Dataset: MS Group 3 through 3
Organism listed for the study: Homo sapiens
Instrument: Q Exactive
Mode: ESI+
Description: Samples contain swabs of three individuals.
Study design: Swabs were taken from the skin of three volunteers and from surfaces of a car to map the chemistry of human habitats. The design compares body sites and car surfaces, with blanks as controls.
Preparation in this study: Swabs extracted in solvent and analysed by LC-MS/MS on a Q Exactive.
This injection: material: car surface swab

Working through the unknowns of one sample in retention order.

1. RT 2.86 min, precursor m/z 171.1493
productMz: 79.0548 intensity: 139 id: C6H7+ (loss of C3H12N2O), productMz: 81.0705 intensity: 135 id: C6H9+ (loss of C3H10N2O), productMz: 83.0861 intensity: 504 id: C6H11+ (loss of C3H8N2O), productMz: 88.9532 intensity: 72, productMz: 89.0715 intensity: 659 id: C3H9N2O+ (loss of C6H10)
productMz: 89.9412 intensity: 60, productMz: 97.1016 intensity: 684 id: C7H13+ (loss of C2H6N2O), productMz: 100.1124 intensity: 71 id: C6H14N+ (loss of C3H5NO), productMz: 107.0859 intensity: 154 id: C8H11+ (loss of CH8N2O), productMz: 107.9508 intensity: 88
productMz: 122.0193 intensity: 119, productMz: 125.0978 intensity: 252, productMz: 125.9611 intensity: 115, productMz: 130.9664 intensity: 195, productMz: 148.9770 intensity: 515
productMz: 149.9406 intensity: 69, productMz: 150.0143 intensity: 226, productMz: 171.1491 intensity: 999 id: C9H19N2O+ precursor
Ion C9H19N2O+, likely [M+H]+ of C9H18N2O; structure open.

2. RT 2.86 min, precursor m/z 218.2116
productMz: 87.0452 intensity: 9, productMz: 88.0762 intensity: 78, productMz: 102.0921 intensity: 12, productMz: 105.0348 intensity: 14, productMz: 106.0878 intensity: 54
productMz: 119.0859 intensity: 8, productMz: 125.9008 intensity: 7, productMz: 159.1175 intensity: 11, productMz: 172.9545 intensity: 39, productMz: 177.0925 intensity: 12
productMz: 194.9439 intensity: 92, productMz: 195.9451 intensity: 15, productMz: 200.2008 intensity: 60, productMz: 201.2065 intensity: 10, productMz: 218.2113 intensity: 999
Composition C12H28NO2+; not identified further.

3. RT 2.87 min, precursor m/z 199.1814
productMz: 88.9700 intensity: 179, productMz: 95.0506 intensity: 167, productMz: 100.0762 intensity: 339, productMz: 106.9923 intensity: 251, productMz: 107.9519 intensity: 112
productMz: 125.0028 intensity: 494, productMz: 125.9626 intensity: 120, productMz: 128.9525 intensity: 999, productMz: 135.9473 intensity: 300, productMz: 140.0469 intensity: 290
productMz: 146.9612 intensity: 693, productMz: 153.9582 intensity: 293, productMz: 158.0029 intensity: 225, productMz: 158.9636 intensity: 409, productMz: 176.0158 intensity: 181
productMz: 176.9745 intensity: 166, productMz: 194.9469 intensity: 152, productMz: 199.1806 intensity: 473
Tentative composition C11H23N2O+. This spectrum alone may not be enough to confirm it. Much of the strong signal is not assigned to this ion.

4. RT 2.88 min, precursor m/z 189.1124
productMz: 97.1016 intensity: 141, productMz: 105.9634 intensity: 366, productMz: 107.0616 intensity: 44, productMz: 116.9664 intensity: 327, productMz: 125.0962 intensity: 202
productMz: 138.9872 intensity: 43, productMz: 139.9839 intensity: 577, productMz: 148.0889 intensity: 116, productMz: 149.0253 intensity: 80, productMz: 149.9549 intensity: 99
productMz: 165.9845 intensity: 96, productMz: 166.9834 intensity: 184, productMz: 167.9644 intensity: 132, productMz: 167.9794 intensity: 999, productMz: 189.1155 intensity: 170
Tentative composition C9H17O4+. Much of the strong signal is not assigned to this ion.

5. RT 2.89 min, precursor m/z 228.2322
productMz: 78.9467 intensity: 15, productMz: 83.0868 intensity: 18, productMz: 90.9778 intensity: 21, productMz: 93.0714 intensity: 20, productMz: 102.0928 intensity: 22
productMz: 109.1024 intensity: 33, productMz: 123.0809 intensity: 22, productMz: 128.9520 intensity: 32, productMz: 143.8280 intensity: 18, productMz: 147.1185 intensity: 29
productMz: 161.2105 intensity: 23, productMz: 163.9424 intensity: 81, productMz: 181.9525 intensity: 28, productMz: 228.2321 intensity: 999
Composition C14H30NO+; not identified further. This scan alone may not settle the call.

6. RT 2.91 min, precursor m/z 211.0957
productMz: 81.0710 intensity: 61, productMz: 83.0225 intensity: 83, productMz: 88.0770 intensity: 56, productMz: 91.0558 intensity: 140, productMz: 95.0507 intensity: 122
productMz: 95.0866 intensity: 69 id: C7H11+, productMz: 99.0457 intensity: 143, productMz: 105.0339 intensity: 693 id: C7H5O+, productMz: 107.0867 intensity: 53, productMz: 119.0866 intensity: 62 id: C9H11+ (loss of C2H4O4)
productMz: 125.0611 intensity: 58, productMz: 133.1027 intensity: 59, productMz: 149.0597 intensity: 999 id: C9H9O2+ (loss of C2H6O2), productMz: 150.0655 intensity: 136, productMz: 153.0923 intensity: 65
productMz: 167.0714 intensity: 55 id: C9H11O3+ (loss of C2H4O), productMz: 168.0783 intensity: 60, productMz: 211.0971 intensity: 70 id: C11H15O4+ precursor
Tentatively 2-(2-Hydroxyethoxy)ethyl benzoate, O=C(OCCOCCO)c1ccccc1 or a related isomer (C11H14O4, [M+H]+). Class: Benzene and substituted derivatives.
Structure candidates for C11H14O4 [M+H]+, most likely first: 2-(2-Hydroxyethoxy)ethyl benzoate, O=C(OCCOCCO)c1ccccc1, p=0.41 | other, p=0.59

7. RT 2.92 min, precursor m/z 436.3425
productMz: 149.0233 intensity: 999 id: C8H5O3+, productMz: 150.0290 intensity: 102, productMz: 167.0365 intensity: 158
Ion C26H46NO4+, likely [M+NH4]+ of C26H42O4; structure open. Class: Benzene and substituted derivatives.
Structure candidates for C26H42O4 [M+NH4]+, most likely first: Dinonyl phthalate, CCCCCCCCCOC(=O)c1ccccc1C(=O)OCCCCCCCCC, p=0.10 | dinonan-2-yl benzene-1,3-dicarboxylate, CCCCCCCC(C)OC(=O)c1cccc(C(=O)OC(C)CCCCCCC)c1, p=0.03 | Di(2,6-dimethyl-4-heptyl) phthalate, CC(C)CC(CC(C)C)OC(=O)c1ccccc1C(=O)OC(CC(C)C)CC(C)C, p=0.03 | other, p=0.84

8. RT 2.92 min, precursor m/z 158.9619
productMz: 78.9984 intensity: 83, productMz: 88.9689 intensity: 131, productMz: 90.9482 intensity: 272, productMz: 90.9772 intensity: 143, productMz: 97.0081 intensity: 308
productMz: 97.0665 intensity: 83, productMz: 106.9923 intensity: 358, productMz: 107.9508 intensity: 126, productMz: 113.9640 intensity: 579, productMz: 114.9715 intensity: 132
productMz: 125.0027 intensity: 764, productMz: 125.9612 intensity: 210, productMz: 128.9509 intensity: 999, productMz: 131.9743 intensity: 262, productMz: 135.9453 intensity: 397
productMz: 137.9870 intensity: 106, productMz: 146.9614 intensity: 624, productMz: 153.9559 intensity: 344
Likely inorganic or metal-containing ion.

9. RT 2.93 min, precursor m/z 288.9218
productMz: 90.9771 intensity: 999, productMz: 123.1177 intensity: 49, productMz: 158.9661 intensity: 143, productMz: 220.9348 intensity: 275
Likely inorganic or metal-containing ion.

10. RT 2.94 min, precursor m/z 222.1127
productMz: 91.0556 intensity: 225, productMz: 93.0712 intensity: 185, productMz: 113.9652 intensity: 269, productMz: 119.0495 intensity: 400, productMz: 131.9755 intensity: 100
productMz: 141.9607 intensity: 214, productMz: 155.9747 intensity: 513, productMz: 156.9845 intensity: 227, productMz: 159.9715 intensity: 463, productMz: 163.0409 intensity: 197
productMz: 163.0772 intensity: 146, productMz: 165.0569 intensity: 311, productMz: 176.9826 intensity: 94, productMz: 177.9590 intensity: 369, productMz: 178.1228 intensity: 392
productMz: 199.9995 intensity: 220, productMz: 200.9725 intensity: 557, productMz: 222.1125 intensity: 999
Composition C12H16NO3+; not identified further. Much of the strong signal is not assigned to this ion.

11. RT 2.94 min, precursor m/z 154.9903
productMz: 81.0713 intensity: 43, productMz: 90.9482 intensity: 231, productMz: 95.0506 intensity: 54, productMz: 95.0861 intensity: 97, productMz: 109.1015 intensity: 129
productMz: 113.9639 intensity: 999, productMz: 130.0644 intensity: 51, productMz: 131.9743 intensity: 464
Reads as iron adduct ion (FeC4H7N2O+).

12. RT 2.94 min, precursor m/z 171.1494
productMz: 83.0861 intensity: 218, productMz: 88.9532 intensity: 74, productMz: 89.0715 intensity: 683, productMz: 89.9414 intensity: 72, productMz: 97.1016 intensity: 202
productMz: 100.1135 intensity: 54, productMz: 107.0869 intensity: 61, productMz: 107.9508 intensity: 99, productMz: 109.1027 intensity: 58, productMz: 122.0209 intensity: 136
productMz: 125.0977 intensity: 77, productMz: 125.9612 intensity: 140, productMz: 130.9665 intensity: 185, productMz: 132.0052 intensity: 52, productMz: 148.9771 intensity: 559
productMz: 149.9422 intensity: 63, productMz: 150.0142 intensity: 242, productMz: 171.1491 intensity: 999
Ion C9H19N2O+, likely [M+H]+ of C9H18N2O; structure open.

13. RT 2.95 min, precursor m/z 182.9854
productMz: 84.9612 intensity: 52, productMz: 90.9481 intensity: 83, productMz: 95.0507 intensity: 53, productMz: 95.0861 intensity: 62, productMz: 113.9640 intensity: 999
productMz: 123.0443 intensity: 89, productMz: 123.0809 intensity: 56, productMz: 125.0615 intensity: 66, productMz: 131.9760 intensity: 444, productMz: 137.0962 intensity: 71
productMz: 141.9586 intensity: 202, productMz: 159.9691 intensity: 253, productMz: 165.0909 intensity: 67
Unassigned.

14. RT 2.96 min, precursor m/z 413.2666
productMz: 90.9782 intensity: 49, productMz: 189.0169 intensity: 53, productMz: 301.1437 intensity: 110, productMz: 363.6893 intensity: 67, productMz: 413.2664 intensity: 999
Composition C24H38NaO4+; not identified further.

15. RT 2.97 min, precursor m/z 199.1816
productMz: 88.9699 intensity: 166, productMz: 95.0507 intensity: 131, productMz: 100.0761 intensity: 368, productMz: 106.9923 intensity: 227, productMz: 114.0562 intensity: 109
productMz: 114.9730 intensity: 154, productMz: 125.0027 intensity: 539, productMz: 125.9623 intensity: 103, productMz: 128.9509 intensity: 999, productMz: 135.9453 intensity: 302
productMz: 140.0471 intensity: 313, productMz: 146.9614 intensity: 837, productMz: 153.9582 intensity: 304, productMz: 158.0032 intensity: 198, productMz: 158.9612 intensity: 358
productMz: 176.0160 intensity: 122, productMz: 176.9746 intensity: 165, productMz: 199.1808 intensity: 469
Tentative composition C11H23N2O+. This spectrum alone may not be enough to confirm it. Much of the strong signal is not assigned to this ion.

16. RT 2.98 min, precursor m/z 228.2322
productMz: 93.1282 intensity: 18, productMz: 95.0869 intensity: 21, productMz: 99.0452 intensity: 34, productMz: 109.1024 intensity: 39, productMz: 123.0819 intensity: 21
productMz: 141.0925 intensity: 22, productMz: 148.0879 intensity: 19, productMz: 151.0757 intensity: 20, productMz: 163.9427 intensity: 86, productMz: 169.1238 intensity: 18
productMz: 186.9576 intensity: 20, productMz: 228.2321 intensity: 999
Tentative composition C14H30NO+. This scan alone may not settle the call.

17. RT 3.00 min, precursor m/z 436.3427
productMz: 149.0233 intensity: 999 id: C8H5O3+, productMz: 150.0286 intensity: 109, productMz: 167.0361 intensity: 149
Ion C26H46NO4+, likely [M+NH4]+ of C26H42O4; structure open. Class: Benzene and substituted derivatives.
Structure candidates for C26H42O4 [M+NH4]+, most likely first: Dinonyl phthalate, CCCCCCCCCOC(=O)c1ccccc1C(=O)OCCCCCCCCC, p=0.10 | dinonan-2-yl benzene-1,3-dicarboxylate, CCCCCCCC(C)OC(=O)c1cccc(C(=O)OC(C)CCCCCCC)c1, p=0.03 | Di(2,6-dimethyl-4-heptyl) phthalate, CC(C)CC(CC(C)C)OC(=O)c1ccccc1C(=O)OC(CC(C)C)CC(C)C, p=0.03 | other, p=0.84

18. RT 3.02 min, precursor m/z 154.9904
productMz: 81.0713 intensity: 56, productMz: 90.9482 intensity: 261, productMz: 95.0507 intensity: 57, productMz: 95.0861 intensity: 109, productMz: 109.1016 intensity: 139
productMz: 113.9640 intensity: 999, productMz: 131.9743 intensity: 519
Reads as iron adduct ion (FeC4H7N2O+).

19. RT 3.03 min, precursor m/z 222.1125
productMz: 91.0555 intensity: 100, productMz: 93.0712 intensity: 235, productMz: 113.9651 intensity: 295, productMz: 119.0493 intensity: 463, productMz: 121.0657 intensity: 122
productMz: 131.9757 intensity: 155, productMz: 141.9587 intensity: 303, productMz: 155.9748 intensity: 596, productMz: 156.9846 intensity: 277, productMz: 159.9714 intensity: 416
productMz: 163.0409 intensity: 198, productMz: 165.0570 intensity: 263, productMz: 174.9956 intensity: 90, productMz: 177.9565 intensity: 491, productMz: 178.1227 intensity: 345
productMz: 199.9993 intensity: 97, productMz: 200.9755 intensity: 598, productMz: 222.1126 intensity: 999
Composition C12H16NO3+; not identified further. Much of the strong signal is not assigned to this ion.

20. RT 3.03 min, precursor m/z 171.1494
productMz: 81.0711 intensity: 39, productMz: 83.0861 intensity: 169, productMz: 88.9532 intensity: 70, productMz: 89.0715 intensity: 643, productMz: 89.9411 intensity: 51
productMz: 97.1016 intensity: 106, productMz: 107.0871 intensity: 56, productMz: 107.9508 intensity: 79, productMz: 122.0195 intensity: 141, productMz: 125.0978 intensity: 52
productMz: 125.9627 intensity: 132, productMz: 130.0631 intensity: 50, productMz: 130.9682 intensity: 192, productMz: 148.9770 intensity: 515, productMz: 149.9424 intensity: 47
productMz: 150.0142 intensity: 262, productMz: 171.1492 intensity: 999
Tentative composition C9H19N2O+.

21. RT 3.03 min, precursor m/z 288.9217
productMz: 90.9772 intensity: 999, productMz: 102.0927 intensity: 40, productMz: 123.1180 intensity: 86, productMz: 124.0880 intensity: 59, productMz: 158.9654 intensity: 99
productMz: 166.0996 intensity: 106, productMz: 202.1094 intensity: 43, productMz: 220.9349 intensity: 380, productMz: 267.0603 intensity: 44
Likely inorganic or metal-containing ion.

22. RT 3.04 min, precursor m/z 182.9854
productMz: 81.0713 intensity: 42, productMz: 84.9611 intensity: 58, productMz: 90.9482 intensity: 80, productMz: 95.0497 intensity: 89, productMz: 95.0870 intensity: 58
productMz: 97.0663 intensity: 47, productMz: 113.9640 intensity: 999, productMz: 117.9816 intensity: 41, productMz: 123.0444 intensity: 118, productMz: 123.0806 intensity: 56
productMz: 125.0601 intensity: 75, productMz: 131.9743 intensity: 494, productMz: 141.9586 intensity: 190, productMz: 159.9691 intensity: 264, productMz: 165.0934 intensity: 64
Unassigned.

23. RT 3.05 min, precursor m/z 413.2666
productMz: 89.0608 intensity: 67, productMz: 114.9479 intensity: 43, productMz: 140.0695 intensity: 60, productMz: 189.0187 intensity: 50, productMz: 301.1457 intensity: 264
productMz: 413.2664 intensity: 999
Composition C24H38NaO4+; not identified further.

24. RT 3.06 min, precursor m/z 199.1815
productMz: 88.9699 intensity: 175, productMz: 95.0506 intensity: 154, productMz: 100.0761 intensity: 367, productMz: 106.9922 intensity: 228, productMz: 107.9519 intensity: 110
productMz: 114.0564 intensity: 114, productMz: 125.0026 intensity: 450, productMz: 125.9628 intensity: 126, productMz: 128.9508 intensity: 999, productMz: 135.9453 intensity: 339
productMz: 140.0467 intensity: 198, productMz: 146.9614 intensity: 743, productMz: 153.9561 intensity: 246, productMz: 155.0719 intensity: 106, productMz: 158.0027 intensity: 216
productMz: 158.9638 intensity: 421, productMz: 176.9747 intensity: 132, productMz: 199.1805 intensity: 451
Tentative composition C11H23N2O+. This spectrum alone may not be enough to confirm it. Much of the strong signal is not assigned to this ion.

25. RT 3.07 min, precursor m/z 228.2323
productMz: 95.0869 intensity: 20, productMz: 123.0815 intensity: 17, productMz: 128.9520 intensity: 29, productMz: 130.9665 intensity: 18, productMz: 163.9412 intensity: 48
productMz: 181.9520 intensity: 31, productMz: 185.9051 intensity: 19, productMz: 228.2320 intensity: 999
Tentative composition C14H30NO+.
